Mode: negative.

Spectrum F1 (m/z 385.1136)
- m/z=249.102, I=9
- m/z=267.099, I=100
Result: Best ion formula, uncertain: C17H21O10-. A better scan would help confirm this. Much of the strong signal is not assigned to this ion. Observed at 2554 s. CE 35.

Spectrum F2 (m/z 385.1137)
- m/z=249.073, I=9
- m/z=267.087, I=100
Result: Best ion formula, uncertain: C17H21O10-. Observed at 2556 s. CE 35.
Assigned peaks: m/z 267.087 C13H15O6-

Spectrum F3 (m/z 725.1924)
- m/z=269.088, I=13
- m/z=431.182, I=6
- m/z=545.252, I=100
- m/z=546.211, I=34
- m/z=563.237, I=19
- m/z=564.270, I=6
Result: Best ion formula, uncertain: C32H37O19-. Another ion of the same compound would help confirm this. Much of the strong signal is not assigned to this ion. Observed at 2558 s. CE 35.

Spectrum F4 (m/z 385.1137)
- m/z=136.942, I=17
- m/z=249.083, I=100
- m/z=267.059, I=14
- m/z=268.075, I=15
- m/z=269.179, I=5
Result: Best ion formula, uncertain: C17H21O10-. A better scan would help confirm this. Observed at 2565 s. CE 35.

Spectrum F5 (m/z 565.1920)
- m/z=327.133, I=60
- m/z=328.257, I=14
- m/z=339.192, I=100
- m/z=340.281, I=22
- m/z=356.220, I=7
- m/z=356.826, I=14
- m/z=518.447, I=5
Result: Best ion formula, uncertain: C27H33O13-. A better scan would help confirm this. Much of the strong signal is not assigned to this ion. Observed at 2566 s. CE 35.

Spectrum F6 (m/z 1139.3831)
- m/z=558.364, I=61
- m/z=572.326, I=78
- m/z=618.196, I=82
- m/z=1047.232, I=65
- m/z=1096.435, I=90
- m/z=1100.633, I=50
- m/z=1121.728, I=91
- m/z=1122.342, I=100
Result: Best ion formula, uncertain: C52H67O28-. A better scan would help confirm this. Much of the strong signal is not assigned to this ion. Observed at 2578 s. CE 35.

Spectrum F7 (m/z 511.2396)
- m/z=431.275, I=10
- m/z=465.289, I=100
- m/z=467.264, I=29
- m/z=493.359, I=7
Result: Best ion formula, uncertain: C22H39O13-. A better scan would help confirm this. Much of the strong signal is not assigned to this ion. Observed at 2590 s. CE 35.

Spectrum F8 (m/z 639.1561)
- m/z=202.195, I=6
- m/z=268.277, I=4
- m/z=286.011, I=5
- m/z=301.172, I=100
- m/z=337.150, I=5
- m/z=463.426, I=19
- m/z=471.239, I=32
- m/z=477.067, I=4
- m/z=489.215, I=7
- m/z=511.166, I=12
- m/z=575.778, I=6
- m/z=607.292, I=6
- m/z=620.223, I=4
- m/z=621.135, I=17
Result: Best ion formula, uncertain: C28H31O17-. A better scan would help confirm this. Much of the strong signal is not assigned to this ion. Observed at 2592 s. CE 35.

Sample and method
Listed for the study as a whole: Petroselinum crispum, blank sample
Acquired on: LTQ-FT (Thermo Fisher Scientific)
This injection: cultivar: Paramount; treatment: cultivation shelf grown; tissue: root; organism: Petroselinum crispum
Title: LC-MS analysis of parsley
